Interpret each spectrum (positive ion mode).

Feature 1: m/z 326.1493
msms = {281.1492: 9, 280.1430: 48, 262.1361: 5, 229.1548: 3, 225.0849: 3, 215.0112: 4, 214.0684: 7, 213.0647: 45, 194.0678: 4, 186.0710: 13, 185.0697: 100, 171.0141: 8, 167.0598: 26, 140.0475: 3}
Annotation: Tentatively CC(C)CC(NC(=O)c1cc2c(cn1)[nH]c1ccccc12)C(=O)O or a related isomer (C18H19N3O3, [M+H]+). Class: Carboxylic acids and derivatives. tR 531 s.
Peak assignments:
167.0598 = C11H7N2+
185.0697 = C11H9N2O+
213.0647 = C12H9N2O2+
280.1430 = C17H18N3O+ (CH2O2 lost)
Chance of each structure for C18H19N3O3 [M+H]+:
CC(C)CC(NC(=O)c1cc2c(cn1)[nH]c1ccccc12)C(=O)O (0.50)
CCC(C)C(NC(=O)c1cc2c(cn1)[nH]c1ccccc12)C(=O)O (0.07)
none of these (0.43)

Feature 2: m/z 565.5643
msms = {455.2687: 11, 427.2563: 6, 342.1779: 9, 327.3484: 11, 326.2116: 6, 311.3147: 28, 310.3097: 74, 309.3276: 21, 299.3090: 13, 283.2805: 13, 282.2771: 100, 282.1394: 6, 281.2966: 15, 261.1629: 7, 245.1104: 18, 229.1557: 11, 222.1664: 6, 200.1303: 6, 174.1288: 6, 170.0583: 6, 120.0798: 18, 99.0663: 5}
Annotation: Best ion formula, uncertain: C36H73N2O2+. tR 532 s.
Peak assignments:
120.0798 = C8H10N+
282.2771 = C18H36NO+
310.3097 = C20H40NO+
Chance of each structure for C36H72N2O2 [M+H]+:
N-[2-(hexadecanoylamino)ethyl]octadecanamide, CCCCCCCCCCCCCCCCCC(=O)NCCNC(=O)CCCCCCCCCCCCCCC (0.21)
N-[4-(hexadecanoylamino)butyl]hexadecanamide, CCCCCCCCCCCCCCCC(=O)NCCCCNC(=O)CCCCCCCCCCCCCCC (0.04)
none of these (0.75)

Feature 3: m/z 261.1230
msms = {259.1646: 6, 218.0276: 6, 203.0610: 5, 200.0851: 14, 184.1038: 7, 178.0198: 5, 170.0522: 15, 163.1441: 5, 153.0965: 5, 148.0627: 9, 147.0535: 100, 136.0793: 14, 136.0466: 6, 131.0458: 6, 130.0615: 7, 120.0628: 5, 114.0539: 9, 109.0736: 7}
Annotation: Ion C14H17N2O3+, likely [M+H]+ of C14H16N2O3; structure open. tR 536 s.
Peak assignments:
114.0539 = C5H8NO2+
147.0535 = C8H7N2O+

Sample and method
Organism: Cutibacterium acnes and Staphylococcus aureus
Mass spectrometer: maXis
Preparation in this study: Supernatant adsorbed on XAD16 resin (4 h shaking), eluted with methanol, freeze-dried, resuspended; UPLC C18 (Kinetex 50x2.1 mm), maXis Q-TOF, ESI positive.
Medium: BHI liquid medium
Strain: KPA171202 and JE2
Setting: anaerobic culture
Treatment: coculture
Material: culture supernatant XAD16 extract
Method: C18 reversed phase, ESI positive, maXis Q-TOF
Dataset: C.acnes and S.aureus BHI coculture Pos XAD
